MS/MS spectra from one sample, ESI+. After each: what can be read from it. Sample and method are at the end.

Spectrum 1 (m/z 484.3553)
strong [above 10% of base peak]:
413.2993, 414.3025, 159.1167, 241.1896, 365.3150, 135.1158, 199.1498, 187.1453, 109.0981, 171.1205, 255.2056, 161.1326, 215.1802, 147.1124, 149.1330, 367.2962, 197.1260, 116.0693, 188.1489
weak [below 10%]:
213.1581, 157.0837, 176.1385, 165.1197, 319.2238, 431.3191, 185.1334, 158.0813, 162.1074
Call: Tentative composition C27H48NO6+. What was isolated is the M+2 isotope of that ion. Retention time: 339 s.

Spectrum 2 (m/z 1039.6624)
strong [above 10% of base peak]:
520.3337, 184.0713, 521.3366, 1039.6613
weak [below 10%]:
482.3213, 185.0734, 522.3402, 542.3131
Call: Tentative composition C52H101N2O14P2+. Some main peaks are unassigned, so the spectrum may be mixed. Retention time: 381 s.

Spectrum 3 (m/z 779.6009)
strong [above 10% of base peak]:
184.0732 [C5H15NO4P+], 421.2950, 422.3057, 126.0245, 337.2509
weak [below 10%]:
355.2914, 147.1002 [C7H15O3+], 311.2309, 423.1806, 177.1144, 125.0048, 133.0816, 375.3132, 190.8958, 353.2645, 421.2029, 185.0791, 181.1425, 68.9913, 338.2591, 184.0246, 223.1551, 480.2648, 480.2946
Call: Tentative composition C45H84N2O6P+. Estimated probability 0.52. Retention time: 536 s.

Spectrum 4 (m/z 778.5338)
strong [above 10% of base peak]:
184.0744, 480.2885 [C26H43NO5P+], 462.2688, 481.2839, 355.2634, 480.2444, 126.0172 [C5H4NO3+], 159.1147, 463.2705, 319.2461 [C17H35O5+], 309.2460
weak [below 10%]:
208.0710 [C7H15NO4P+], 184.0491, 337.2418, 275.1250, 143.0724, 407.3562, 123.1147, 133.0499 [C5H9O4+], 319.2203, 338.2549
Call: C44H77NO8P+; most likely C44H76NO8P as [M+H]+. No structure assigned. Estimated probability 0.77. Retention time: 548 s.

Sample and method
Organism or sample type: Mus musculus
Instrument: maXis
This injection: treatment: gavage of Tyrosocholic acid; method: C18 reverse phase, ESI positive, maXis Impact HD; material: ileum; extract: methanol-water (7:3); health: healthy; background: antibiotic treated (ampicillin, vancomycin, neomycin, metronidazole)
Project: Antibiotic Mice All Tissue
Repository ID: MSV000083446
